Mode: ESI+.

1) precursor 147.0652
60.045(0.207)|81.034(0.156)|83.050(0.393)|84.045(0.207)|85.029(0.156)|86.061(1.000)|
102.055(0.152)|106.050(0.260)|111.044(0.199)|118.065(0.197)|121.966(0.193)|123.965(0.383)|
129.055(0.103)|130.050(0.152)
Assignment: Likely formula C6H10O4 ([M+H]+, ion C6H11O4+). Some main peaks are unassigned, so the spectrum may be mixed. tR 80 s.

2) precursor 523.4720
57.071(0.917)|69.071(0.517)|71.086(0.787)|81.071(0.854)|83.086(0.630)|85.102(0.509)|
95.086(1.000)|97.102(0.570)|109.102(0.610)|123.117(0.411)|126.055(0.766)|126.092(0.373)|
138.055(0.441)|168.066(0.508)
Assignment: Likely formula C33H64O5 ([M+H-H2O]+, ion C33H63O4+). Estimated probability 0.89. tR 82 s.
Assigned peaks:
57.071 = C4H9+
69.071 = C5H9+
71.086 = C5H11+
81.071 = C6H9+
83.086 = C6H11+
85.102 = C6H13+
95.086 = C7H11+
97.102 = C7H13+
109.102 = C8H13+
123.117 = C9H15+

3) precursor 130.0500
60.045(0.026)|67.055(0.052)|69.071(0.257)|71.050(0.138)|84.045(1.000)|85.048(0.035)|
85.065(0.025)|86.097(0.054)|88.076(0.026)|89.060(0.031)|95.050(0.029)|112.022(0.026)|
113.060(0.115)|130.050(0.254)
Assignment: Likely formula C5H7NO3 ([M+H]+, ion C5H8NO3+). Estimated probability 0.75. tR 72 s.
Assigned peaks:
71.050 = C4H7O+ (loss of CHNO2)
84.045 = C4H6NO+ (loss of CH2O2)
130.050 = C5H8NO3+ precursor
Candidates, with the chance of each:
Pyroglutamic acid, O=C1CCC(C(=O)O)N1 as [M+H]+ (14%)
glutamic acid, NC(CCC(=O)O)C(=O)O as [M+H-H2O]+ (14%)
4-hydroxy-2,3-dihydro-1H-pyrrole-2-carboxylic acid, O=C(O)C1CC(O)=CN1 as [M+H]+ (7%)
3,4-dihydro-2H-1,4-oxazine-3-carboxylic acid, O=C(O)C1COC=CN1 as [M+H]+ (5%)
none of these (60%)

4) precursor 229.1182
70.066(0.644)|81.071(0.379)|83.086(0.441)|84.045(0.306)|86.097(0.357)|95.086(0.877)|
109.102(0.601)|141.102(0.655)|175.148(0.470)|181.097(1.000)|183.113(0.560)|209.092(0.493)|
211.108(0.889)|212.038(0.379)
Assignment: Likely formula C10H16N2O4 ([M+H]+, ion C10H17N2O4+). Estimated probability 0.84. tR 72 s.
Assigned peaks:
70.066 = C4H8N+
81.071 = C6H9+
83.086 = C6H11+
84.045 = C4H6NO+
86.097 = C5H12N+
95.086 = C7H11+
109.102 = C8H13+
141.102 = C7H13N2O+ (loss of C3H4O3)
181.097 = C9H13N2O2+ (loss of CH4O2)
183.113 = C9H15N2O2+ (loss of CH2O2)
211.108 = C10H15N2O3+ (loss of H2O)

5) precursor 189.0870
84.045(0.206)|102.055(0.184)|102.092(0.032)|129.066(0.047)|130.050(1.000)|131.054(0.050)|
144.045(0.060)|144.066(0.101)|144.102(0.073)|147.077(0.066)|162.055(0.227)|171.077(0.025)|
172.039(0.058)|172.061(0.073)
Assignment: [M+H]+ of C7H12N2O4, probably Aceglutamide, CC(=O)NC(CCC(N)=O)C(=O)O. Likely class: Carboxylic acids and derivatives. Estimated probability 0.76. tR 80 s.
Assigned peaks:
84.045 = C4H6NO+
102.055 = C4H8NO2+ (loss of C3H5NO2)
129.066 = C5H9N2O2+ (loss of C2H4O2)
130.050 = C5H8NO3+ (loss of C2H5NO)
144.066 = C6H10NO3+ (loss of CH3NO)
147.077 = C5H11N2O3+ (loss of C2H2O)
172.061 = C7H10NO4+ (loss of NH3)
Candidates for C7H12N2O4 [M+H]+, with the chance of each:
Aceglutamide, CC(=O)NC(CCC(N)=O)C(=O)O (76%)
none of these (24%)

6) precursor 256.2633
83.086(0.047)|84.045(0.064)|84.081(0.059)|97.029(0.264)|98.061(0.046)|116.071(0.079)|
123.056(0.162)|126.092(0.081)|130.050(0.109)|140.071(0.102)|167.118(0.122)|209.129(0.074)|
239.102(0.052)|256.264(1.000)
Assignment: Ion formula probably C16H34NO+. The call may need more than this one scan. tR 77 s.

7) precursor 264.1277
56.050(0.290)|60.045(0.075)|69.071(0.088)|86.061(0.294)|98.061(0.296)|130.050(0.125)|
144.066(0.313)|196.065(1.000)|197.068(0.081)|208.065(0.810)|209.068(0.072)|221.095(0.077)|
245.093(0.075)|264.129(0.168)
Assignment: Precursor loses C4H8 to 208.065, C5H8 to 196.065. Low-mass fragments fit 144.066 C6H10NO3+, 130.050 C5H8NO3+, 98.061 C5H8NO+, 86.061 C4H8NO+. tR 82 s.

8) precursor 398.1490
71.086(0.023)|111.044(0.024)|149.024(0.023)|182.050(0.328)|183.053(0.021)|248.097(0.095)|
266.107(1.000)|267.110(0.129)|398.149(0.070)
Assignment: Tentatively 2-Methylthioribosyl-trans-zeatin, CSc1nc(NCC=C(C)CO)c2ncn(C3OC(CO)C(O)C3O)c2n1 (C16H23N5O5S, [M+H]+). Estimated probability 0.70. tR 74 s.
Candidates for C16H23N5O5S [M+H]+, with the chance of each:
2-Methylthioribosyl-trans-zeatin, CSc1nc(NCC=C(C)CO)c2ncn(C3OC(CO)C(O)C3O)c2n1 (70%)
none of these (30%)

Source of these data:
Source: Streptomyces nojiriensis
Instrument: Q Exactive HF
Study design: Culture extracts of Streptomyces nojiriensis JCM 3382 were profiled by LC-MS/MS and GNPS molecular networking to detect secondary metabolites such as nojirimycin, tambromycins, setomimycin and linearmycins. The three runs are replicate extracts of one strain with no comparison groups.
Genotype: wild type
Material: culture extract
Strain: JCM 3382
Genome: CP071139
Dataset: LC-MS/MS analaysis of Streptomyces nojiriensis JCM 3382 for secondary metabolite screening
